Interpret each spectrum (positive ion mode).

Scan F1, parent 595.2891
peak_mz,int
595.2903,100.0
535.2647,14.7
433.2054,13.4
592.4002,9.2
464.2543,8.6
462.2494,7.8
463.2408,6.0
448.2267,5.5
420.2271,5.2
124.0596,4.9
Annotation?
No formula scored well. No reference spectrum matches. It comes off at 9.2 min.

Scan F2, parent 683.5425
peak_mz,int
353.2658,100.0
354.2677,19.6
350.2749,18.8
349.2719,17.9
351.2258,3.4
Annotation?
Ion formula probably C38H76NaO8+. It comes off at 9.4 min.

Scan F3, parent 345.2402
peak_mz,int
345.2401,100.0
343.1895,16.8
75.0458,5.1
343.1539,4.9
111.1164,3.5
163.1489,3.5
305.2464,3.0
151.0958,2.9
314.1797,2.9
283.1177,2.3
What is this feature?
Ion formula probably C20H34NaO3+. Another ion of the same compound would help confirm this. It comes off at 9.5 min.

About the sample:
Acquired on: maXis
Run type: pooled QC
Dataset: CalTech murine model autism study
